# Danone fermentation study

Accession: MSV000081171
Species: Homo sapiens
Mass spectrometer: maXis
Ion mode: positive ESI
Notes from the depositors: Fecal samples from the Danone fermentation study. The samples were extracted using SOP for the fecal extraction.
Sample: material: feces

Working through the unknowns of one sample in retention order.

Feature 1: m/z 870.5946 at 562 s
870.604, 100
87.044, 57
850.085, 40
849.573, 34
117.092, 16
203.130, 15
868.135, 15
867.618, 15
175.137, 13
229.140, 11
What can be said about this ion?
Small ions: 117.092 C6H13O2+, 87.044 C4H7O2+. No formula scored well. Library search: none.

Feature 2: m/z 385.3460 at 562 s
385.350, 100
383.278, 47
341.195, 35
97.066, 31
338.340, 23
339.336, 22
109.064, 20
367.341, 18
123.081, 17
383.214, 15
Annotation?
Small ions: 123.081 C8H11O+. No formula scored well. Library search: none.

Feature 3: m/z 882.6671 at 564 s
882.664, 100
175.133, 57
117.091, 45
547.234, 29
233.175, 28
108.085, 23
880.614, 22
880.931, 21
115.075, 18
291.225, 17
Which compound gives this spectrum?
Small ions: 117.091 C6H13O2+. No formula scored well. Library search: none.

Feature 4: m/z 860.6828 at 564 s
680.617, 100 = C42H82NO5+
87.045, 78 = C4H7O2+
662.607, 64 = C42H80NO4+
681.629, 49
258.165, 31
229.144, 29 = C12H21O4+
175.134, 25
203.128, 25 = C10H19O4+
857.575, 24
663.613, 23
Annotation?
Ion formula probably C48H94NO11+. (p = 0.59)

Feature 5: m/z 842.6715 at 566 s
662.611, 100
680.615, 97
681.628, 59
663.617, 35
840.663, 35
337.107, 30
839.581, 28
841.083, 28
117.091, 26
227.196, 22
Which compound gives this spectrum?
Ion C48H92NO10+, likely [M+H]+ of C48H91NO10; structure open.

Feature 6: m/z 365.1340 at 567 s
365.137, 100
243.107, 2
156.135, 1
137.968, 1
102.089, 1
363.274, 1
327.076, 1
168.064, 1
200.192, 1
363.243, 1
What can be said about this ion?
Ion formula probably C20H22NaO5+. This scan alone may not settle the call.

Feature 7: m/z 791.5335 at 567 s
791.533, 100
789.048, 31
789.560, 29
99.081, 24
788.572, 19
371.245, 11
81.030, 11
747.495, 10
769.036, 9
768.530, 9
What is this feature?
Small ions: 99.081 C6H11O+. No formula scored well. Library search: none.

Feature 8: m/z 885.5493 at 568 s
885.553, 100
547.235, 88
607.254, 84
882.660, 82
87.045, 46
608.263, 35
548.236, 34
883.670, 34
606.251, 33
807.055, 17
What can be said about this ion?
Ion C55H73N4O6+, likely [M+H]+ of C55H72N4O6; structure open.

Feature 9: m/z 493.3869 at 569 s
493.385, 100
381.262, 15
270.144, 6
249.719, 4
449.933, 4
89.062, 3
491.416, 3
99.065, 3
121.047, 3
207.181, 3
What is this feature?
Ion formula probably C28H54NaO5+. This scan alone may not settle the call.

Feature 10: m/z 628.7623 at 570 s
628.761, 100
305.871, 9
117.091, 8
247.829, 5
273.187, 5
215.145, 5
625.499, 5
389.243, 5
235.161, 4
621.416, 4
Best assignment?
Likely inorganic or metal-containing ion. This scan alone may not settle the call. (p = 0.78)

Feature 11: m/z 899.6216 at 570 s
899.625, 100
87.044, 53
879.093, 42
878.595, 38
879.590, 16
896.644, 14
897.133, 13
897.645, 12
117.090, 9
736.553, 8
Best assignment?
Small ions: 87.044 C4H7O2+. No formula scored well. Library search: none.

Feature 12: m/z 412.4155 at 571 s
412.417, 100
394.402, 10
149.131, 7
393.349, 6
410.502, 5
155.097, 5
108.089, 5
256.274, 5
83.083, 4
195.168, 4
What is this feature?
Ion formula probably C26H54NO2+.

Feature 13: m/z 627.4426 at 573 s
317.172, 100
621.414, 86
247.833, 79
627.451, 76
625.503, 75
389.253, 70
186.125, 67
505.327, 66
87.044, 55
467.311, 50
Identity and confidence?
Small ions: 87.044 C4H7O2+. No formula scored well. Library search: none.

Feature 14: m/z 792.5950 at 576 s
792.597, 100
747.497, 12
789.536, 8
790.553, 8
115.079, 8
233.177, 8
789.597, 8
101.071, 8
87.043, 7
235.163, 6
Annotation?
Ion formula probably C44H83NNaO9+. This ion alone may not settle the call.

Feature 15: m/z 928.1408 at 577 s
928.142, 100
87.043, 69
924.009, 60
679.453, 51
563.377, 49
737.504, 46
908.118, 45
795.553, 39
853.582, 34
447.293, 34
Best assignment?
Small ions: 87.043 C4H7O2+. No formula scored well. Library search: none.

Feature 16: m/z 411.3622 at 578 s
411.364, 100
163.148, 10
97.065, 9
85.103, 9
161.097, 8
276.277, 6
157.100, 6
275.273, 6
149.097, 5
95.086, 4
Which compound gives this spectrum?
Ion formula probably C29H47O+.

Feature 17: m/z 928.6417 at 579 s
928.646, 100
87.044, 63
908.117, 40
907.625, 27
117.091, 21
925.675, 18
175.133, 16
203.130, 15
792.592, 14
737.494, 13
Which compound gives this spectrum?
Small ions: 117.091 C6H13O2+, 87.044 C4H7O2+. No formula scored well. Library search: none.

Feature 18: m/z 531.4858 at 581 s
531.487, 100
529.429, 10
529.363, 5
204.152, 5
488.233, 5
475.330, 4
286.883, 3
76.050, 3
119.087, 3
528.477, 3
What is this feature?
Ion formula probably C32H64N2NaO2+. This ion alone may not settle the call.

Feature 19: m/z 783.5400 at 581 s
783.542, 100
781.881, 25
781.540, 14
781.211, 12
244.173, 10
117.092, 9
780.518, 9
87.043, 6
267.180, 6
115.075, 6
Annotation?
Small ions: 117.092 C6H13O2+, 115.075 C6H11O2+, 87.043 C4H7O2+. No formula scored well. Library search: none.

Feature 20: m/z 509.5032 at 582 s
254.248, 100 = C16H32NO+
509.504, 75 = C32H65N2O2+ precursor
282.278, 64 = C18H36NO+
142.939, 20
255.244, 16 = C15H31N2O+
299.301, 15
271.278, 13
281.293, 12 = C18H37N2+
310.313, 11
507.330, 11
What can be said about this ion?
Ion formula probably C32H65N2O2+. (p = 0.58).
Ranked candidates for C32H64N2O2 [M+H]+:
N-[2-(tetradecanoylamino)ethyl]hexadecanamide, CCCCCCCCCCCCCCCC(=O)NCCNC(=O)CCCCCCCCCCCCC (0.14)
N-[4-(tetradecanoylamino)butyl]tetradecanamide, CCCCCCCCCCCCCC(=O)NCCCCNC(=O)CCCCCCCCCCCCC (0.03)
something else (0.83)

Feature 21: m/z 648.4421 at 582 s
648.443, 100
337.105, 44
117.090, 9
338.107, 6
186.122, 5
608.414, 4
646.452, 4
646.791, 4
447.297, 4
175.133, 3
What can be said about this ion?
No formula scored well. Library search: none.

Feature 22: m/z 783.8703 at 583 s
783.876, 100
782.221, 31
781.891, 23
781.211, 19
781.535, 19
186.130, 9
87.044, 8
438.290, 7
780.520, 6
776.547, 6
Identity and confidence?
Small ions: 87.044 C4H7O2+. No formula scored well. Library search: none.

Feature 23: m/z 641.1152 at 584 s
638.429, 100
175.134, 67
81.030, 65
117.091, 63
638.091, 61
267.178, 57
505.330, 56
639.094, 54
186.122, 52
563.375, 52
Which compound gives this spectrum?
Ion formula probably C30H25O16+. This scan alone may not settle the call. Much of the strong signal is not assigned to this ion.

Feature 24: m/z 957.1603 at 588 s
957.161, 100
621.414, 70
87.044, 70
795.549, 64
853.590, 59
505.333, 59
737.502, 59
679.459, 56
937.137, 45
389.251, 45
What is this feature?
Small ions: 87.044 C4H7O2+. No formula scored well. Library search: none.

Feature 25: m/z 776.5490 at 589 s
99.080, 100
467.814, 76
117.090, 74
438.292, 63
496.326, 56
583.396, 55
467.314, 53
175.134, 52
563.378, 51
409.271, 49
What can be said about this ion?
Small ions: 99.080 C6H11O+. No formula scored well. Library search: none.

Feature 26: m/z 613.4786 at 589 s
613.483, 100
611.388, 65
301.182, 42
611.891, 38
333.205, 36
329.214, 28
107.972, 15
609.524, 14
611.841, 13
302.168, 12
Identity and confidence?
Ion formula probably C39H65O5+. This scan alone may not settle the call.

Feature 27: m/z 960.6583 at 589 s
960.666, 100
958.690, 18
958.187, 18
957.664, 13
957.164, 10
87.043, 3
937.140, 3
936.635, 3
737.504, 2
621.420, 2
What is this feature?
Small ions: 87.043 C4H7O2+. No formula scored well. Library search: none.

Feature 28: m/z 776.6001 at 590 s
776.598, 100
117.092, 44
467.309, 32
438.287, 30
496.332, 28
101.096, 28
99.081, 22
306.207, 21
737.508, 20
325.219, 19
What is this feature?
Ion formula C44H83NNaO8+; adduct and structure open. This ion alone may not settle the call.

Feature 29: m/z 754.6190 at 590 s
262.254, 100 = C18H32N+
736.609, 48 = C44H82NO7+ loss of H2O
574.555, 43 = C38H72NO2+
737.628, 29
250.259, 26
752.588, 20
648.114, 17
101.071, 15
87.044, 15 = C4H7O2+
261.159, 14
What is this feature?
Ion C44H84NO8+, likely [M+H]+ of C44H83NO8; structure open. (p = 0.94)

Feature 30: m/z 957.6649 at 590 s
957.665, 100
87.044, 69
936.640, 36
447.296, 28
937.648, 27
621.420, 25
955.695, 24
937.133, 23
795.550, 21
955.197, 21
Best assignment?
Small ions: 87.044 C4H7O2+. No formula scored well. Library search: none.
